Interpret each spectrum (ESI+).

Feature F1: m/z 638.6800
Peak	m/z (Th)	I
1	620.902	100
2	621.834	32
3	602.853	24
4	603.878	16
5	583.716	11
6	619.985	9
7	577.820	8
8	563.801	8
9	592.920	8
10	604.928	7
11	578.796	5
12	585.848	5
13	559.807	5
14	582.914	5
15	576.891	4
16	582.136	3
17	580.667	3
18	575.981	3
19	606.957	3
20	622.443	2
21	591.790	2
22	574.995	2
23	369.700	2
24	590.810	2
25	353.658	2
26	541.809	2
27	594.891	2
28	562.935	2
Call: Best ion formula, uncertain: C42H88NO2+. A better scan would help confirm this. Observed at 67.1 min.

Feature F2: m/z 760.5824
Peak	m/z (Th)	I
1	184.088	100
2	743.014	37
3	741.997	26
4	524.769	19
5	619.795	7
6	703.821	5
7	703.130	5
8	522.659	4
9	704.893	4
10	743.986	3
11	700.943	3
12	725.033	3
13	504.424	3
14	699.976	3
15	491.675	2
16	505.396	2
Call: Tentatively the lipid PC 34:1 (C42H82NO8P, [M+H]+). Observed at 67.3 min.

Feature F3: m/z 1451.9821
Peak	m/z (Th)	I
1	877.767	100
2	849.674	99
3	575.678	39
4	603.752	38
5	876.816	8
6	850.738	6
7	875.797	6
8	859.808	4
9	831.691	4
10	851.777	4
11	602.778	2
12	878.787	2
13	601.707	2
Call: Best ion formula, uncertain: C79H146NaO17P2+. A better scan would help confirm this. Much of the strong signal is not assigned to this ion. Observed at 67.5 min.

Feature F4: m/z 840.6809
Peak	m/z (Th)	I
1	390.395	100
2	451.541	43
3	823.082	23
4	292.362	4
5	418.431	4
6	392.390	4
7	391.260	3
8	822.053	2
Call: Ion formula C49H95NO7P+; adduct and structure open. A better scan would help confirm this. Much of the strong signal is not assigned to this ion. Observed at 67.1 min.

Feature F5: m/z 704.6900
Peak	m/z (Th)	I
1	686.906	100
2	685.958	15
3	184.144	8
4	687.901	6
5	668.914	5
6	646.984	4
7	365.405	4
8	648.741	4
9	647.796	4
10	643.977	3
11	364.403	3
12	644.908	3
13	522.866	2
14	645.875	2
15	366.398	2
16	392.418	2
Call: Best ion formula, uncertain: C46H90NO3+. Another ion of the same compound would help confirm this. Much of the strong signal is not assigned to this ion. Observed at 67.3 min.

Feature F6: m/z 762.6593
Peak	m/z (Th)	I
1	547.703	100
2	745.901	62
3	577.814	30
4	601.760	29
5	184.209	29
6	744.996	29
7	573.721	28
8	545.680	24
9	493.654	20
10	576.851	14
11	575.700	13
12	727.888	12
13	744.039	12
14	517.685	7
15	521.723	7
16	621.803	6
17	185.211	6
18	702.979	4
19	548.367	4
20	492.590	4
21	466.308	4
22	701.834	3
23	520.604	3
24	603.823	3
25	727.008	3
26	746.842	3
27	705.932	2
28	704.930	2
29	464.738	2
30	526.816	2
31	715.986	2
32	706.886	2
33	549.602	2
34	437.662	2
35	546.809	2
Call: Ion formula C47H88NO6+; adduct and structure open. A better scan would help confirm this. Much of the strong signal is not assigned to this ion. Observed at 67.1 min.

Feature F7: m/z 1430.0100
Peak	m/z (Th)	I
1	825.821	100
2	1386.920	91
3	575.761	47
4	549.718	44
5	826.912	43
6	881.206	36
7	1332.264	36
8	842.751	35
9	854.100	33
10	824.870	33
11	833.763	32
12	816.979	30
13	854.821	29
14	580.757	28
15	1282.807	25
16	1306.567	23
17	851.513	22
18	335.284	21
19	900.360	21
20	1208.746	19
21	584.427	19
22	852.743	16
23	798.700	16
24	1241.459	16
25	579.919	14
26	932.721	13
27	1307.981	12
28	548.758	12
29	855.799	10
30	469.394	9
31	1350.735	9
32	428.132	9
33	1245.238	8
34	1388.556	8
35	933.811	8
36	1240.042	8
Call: Best ion formula, uncertain: C79H147O17P2+. Another ion of the same compound would help confirm this. Much of the strong signal is not assigned to this ion. Observed at 67.3 min.

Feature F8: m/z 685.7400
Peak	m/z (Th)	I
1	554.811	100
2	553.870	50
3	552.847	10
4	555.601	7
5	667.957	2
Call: Reads as inorganic or metal-containing ion. A better scan would help confirm this. Observed at 67.5 min.

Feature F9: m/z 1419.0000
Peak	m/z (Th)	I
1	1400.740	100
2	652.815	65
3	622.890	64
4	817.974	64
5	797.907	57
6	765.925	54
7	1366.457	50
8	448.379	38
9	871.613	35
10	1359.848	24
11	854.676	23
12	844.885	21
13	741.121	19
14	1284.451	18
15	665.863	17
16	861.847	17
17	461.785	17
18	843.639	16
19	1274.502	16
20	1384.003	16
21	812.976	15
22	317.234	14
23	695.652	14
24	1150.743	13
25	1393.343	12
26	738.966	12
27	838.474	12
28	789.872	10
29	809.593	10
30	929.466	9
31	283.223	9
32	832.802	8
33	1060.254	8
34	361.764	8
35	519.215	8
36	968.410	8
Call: Best ion formula, uncertain: C77H146NO17P2+. A better scan would help confirm this. Much of the strong signal is not assigned to this ion. Observed at 67.2 min.

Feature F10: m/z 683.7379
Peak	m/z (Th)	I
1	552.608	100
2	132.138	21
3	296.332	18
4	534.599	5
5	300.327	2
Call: Reads as inorganic or metal-containing ion. Observed at 67.4 min.

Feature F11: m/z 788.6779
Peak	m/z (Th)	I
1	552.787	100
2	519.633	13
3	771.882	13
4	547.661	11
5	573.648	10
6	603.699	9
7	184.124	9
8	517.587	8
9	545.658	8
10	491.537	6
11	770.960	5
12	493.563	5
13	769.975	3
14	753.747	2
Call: Best ion formula, uncertain: C49H90NO6+. A better scan would help confirm this. Much of the strong signal is not assigned to this ion. Observed at 67.5 min.

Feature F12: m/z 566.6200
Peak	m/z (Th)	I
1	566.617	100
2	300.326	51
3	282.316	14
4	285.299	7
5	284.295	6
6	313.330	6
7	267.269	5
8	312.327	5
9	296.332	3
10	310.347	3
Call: Formula candidates: C38H80NO+ (score 0.50, explains 81%). Observed at 67.1 min.

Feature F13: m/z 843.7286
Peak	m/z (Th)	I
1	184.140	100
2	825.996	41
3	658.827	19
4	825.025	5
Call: Ion formula C49H100N2O6P+; adduct and structure open. A better scan would help confirm this. Much of the strong signal is not assigned to this ion. Observed at 67.1 min.

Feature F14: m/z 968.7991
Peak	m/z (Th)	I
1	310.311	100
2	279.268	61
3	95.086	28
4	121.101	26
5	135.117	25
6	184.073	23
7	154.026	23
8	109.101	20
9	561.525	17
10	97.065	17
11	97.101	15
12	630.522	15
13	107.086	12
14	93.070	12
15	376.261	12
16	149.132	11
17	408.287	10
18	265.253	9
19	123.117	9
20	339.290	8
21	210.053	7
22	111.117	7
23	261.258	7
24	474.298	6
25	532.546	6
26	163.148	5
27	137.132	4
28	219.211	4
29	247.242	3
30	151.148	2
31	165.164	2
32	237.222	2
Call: Peaks explained: 310.311 C20H40NO+, 279.268 C19H35O+, 121.101 C9H13+, 95.086 C7H11+. Ion C57H111NO8P+, likely [M+H]+ of C57H110NO8P; structure open. Observed at 67.5 min.
Structure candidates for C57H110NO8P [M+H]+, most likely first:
- CCCCCCCCC=CCCCCCCCC(=O)OC(COC=CCCCCCCCCCCCCCC)COP(=O)(O)OCCNC(=O)CCCCCCCCCCCCCCCCC (10%)
- other (90%)

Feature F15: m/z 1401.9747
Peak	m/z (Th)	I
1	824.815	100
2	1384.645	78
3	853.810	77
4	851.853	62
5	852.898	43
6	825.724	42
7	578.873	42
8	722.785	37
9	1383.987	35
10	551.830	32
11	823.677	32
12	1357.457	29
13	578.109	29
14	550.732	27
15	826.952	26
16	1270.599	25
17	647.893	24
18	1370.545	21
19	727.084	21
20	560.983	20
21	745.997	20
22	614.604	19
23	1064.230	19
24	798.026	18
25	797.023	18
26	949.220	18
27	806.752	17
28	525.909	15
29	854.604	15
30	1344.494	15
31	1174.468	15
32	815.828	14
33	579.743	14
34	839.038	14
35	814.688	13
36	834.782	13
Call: Best ion formula, uncertain: C77H143O17P2+. Another ion of the same compound would help confirm this. Much of the strong signal is not assigned to this ion. Observed at 67.3 min.

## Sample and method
Source: Homo sapiens
MS platform: LTQ Orbitrap Velos
Sample metadata: method: lipidomics LC-MS/MS positive mode, HSS T3 column, LTQ Orbitrap Velos; material: primary human airway epithelial cells; treatment: mock infection; time: 24 h
Title: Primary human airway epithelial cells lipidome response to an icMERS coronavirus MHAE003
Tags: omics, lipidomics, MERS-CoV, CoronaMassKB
